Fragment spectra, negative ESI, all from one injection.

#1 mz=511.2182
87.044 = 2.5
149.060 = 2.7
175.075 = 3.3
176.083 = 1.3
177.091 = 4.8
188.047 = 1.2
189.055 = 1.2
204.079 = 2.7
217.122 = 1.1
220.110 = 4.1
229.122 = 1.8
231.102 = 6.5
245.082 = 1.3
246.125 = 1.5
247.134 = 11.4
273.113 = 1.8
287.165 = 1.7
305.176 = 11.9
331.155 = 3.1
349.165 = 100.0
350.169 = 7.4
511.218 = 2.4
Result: Likely formula C25H36O11 ([M-H]-, ion C25H35O11-). Confidence 0.87. Energy setting: 27.5.
Candidates for C25H36O11 [M-H]-, with the chance of each: 13% COC(=O)Cc1cc(O)cc(C=CC2(C)CCC(C(C)(C)O)O2)c1OC1OC(CO)C(O)C(O)C1O | 11% COC(=O)Cc1cc(O)c(C=CC2(C)CCC(C(C)(C)O)O2)cc1OC1OC(CO)C(O)C(O)C1O | 76% none of these
Peaks: 231.102 C14H15O3- | 247.134 C15H19O3- | 305.176 C18H25O4- | 349.165 C19H25O6- | 511.218 C25H35O11- (precursor)

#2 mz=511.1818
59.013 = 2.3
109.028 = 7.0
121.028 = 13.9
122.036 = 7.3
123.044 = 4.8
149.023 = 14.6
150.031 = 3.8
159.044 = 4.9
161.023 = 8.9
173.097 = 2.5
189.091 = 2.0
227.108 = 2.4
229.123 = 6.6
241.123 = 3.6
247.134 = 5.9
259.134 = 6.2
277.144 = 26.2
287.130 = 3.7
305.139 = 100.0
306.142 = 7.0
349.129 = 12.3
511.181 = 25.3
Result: Neutral losses: C6H10O5 to 349.129. Small ions: 122.036 C5H4N3O-. Formula: undetermined. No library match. Energy setting: 27.5.

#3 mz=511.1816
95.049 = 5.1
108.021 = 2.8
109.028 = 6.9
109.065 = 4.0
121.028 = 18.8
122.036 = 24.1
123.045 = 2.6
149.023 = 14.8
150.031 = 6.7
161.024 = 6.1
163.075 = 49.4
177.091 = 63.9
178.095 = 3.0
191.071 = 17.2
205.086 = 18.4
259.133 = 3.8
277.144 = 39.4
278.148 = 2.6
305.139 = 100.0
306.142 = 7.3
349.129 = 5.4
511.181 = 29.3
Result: Small ions: 150.031 C6H4N3O2-, 122.036 C5H4N3O-. Formula: undetermined. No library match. Energy setting: 27.5.

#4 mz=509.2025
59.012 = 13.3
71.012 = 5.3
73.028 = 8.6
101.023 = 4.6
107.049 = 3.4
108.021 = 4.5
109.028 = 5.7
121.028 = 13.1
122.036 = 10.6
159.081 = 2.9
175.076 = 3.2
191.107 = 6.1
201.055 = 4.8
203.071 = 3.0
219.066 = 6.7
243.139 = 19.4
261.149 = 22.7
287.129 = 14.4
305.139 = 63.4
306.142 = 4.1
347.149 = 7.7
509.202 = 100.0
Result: Neutral losses: C6H10O5 to 347.149. Small ions: 122.036 C5H4N3O-, 108.021 C4H2N3O-. Formula: undetermined. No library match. Energy setting: 27.5.

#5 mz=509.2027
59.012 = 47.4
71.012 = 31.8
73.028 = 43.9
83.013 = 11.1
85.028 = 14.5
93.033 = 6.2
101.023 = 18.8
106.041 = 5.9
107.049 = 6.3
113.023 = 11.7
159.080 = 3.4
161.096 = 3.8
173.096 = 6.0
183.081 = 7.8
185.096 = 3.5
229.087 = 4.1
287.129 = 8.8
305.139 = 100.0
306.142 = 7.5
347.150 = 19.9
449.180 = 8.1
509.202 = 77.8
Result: Neutral losses: C6H10O5 to 347.150. Small ions: 106.041 C5H4N3-. Formula: undetermined. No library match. Energy setting: 27.5.

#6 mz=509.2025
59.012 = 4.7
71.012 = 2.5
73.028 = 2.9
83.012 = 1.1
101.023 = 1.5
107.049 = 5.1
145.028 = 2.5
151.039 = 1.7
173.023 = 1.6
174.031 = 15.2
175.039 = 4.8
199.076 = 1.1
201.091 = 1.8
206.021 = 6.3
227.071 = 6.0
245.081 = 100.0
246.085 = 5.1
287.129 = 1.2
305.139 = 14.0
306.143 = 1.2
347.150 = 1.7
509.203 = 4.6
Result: Likely formula C25H34O11 ([M-H]-, ion C25H33O11-). Confidence 0.88. Energy setting: 27.5.
Peaks: 245.081 C14H13O4- | 305.139 C17H21O5- | 509.203 C25H33O11- (precursor)

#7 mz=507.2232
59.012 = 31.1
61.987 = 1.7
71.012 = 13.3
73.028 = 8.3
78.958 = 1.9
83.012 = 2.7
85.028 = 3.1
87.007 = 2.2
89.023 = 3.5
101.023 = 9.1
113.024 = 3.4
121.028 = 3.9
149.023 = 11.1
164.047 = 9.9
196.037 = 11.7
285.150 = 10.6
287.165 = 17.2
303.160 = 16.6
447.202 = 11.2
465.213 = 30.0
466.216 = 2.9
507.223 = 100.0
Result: Neutral losses: C2H2O to 465.213, C2H4O2 to 447.202. Formula: undetermined. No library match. Energy setting: 27.5.

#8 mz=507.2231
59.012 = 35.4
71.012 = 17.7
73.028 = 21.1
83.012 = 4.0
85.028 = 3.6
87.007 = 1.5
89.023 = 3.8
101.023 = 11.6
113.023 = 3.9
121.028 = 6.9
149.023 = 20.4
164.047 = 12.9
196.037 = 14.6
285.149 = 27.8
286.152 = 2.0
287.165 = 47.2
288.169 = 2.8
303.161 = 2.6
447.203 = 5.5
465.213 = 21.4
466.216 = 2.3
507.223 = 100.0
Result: Neutral losses: C2H2O to 465.213, C2H4O2 to 447.203. Formula: undetermined. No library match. Energy setting: 27.5.

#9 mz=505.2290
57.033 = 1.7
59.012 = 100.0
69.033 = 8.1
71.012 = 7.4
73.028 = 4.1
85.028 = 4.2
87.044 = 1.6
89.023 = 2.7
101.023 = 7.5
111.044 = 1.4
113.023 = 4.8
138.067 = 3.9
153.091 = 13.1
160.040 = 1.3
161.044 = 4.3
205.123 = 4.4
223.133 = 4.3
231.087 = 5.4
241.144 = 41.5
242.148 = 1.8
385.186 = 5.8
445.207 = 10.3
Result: Ion formula C23H37O12-; adduct and structure open. Energy setting: 27.5.

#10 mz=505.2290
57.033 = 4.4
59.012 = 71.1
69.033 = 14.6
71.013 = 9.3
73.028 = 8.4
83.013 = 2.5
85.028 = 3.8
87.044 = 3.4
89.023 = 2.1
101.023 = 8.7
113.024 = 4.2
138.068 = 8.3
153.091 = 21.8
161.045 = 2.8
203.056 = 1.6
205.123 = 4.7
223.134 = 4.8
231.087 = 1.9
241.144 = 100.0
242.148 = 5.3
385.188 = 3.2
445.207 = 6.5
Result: Ion formula C23H37O12-; adduct and structure open. Energy setting: 27.5.

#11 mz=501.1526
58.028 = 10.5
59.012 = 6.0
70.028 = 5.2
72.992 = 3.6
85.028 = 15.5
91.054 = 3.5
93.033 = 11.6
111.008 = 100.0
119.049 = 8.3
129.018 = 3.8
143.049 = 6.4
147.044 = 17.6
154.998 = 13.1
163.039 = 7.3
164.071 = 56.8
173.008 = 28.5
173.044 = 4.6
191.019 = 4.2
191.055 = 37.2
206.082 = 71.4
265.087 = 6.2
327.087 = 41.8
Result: Formula: undetermined. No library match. Energy setting: 27.5.

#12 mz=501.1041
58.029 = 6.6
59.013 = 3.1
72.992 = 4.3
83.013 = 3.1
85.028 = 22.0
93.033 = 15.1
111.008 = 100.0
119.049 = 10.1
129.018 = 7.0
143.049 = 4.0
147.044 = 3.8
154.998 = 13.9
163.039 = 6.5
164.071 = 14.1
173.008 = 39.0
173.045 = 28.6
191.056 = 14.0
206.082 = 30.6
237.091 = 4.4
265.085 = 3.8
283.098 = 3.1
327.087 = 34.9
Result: Likely metal adduct ion. Confidence 0.51. Energy setting: 27.5.

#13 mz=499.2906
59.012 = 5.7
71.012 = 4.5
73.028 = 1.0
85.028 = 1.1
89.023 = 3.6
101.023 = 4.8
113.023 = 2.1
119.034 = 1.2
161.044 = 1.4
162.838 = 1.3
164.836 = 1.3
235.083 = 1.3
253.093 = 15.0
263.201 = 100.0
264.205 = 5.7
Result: Likely formula C26H44O9 ([M-H]-, ion C26H43O9-). Confidence 0.79. Energy setting: 27.5.
Peaks: 253.093 C9H17O8- | 263.201 C17H27O2-

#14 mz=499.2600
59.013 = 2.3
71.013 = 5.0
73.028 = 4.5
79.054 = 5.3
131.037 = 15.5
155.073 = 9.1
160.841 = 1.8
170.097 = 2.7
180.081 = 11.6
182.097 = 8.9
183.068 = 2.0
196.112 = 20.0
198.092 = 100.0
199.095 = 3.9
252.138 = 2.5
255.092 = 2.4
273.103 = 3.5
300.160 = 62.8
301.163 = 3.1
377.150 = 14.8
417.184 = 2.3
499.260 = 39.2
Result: Ion formula C31H35N2O4-; adduct and structure open. Energy setting: 27.5.

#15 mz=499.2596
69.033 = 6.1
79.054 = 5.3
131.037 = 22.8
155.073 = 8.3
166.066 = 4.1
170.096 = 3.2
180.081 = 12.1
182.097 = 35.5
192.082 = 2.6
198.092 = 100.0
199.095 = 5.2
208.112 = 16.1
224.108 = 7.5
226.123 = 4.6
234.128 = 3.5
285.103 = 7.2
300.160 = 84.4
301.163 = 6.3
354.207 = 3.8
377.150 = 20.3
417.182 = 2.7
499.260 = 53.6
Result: Ion formula C31H35N2O4-; adduct and structure open. Energy setting: 27.5.

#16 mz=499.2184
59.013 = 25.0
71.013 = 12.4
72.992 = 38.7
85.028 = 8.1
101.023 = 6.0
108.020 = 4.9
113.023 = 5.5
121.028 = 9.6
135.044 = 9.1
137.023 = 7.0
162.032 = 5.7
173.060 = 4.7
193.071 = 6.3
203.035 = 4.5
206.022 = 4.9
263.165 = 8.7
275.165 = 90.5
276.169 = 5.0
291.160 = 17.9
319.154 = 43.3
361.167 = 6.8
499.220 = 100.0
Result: Likely formula C24H36O11 ([M-H]-, ion C24H35O11-). Energy setting: 27.5.

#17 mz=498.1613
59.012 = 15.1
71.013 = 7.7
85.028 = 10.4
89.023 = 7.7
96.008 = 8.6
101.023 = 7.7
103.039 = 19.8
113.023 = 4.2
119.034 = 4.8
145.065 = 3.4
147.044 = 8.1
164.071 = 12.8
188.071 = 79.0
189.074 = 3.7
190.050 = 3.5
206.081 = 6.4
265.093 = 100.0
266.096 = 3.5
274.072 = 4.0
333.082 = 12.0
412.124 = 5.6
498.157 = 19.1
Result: Likely metal adduct ion. Confidence 0.55. Energy setting: 27.5.

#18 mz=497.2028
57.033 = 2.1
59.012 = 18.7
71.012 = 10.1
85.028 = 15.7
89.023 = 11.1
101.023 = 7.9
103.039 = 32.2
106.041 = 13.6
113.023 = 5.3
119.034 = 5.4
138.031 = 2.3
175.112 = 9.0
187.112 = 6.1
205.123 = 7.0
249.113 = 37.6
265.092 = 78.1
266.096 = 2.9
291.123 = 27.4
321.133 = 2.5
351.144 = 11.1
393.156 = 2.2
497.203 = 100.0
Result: Neutral losses: C6H10O4 to 351.144. Small ions: 106.041 C5H4N3-. Formula: undetermined. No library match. Energy setting: 27.5.

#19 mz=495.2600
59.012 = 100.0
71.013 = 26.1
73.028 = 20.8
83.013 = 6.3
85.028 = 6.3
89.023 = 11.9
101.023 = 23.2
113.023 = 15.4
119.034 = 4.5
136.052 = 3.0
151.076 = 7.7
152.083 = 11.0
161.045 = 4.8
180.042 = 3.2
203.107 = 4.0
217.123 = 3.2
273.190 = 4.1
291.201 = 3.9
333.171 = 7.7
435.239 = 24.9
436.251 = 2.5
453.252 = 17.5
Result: Neutral losses: C2H4O2 to 435.239. Small ions: 152.083 C7H10N3O-. Formula: undetermined. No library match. Energy setting: 27.5.

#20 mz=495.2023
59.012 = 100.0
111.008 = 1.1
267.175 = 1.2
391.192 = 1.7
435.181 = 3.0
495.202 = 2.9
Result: Likely formula C28H32O8 ([M-H]-, ion C28H31O8-). Energy setting: 27.5.

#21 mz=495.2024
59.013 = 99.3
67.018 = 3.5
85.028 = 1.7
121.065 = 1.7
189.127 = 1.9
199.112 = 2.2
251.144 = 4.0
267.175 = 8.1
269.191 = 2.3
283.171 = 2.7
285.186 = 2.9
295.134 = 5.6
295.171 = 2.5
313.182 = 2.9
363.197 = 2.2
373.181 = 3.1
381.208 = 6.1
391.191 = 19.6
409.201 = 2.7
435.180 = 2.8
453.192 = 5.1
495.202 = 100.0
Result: Likely formula C28H32O8 ([M-H]-, ion C28H31O8-). Energy setting: 27.5.

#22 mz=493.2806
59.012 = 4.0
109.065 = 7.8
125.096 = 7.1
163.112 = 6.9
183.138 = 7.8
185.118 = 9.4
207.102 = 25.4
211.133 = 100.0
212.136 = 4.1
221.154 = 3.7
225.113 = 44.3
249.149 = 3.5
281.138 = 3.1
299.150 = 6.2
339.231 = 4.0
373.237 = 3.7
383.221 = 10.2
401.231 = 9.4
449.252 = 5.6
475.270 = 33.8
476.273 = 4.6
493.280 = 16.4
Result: Likely formula C27H42O8 ([M-H]-, ion C27H41O8-). Confidence 0.85. Energy setting: 27.5.
Peaks: 185.118 C10H17O3- | 207.102 C12H15O3- | 211.133 C12H19O3- | 225.113 C12H17O4- | 299.150 C15H23O6- | 475.270 C27H39O7- loss of H2O | 493.280 C27H41O8- (precursor)

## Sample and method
Study organism: Citrus trifoliata
Acquired on: Q Exactive
Data set: Reference metabolome of Citrus trifoliata, several tissues, redundant spectra removed
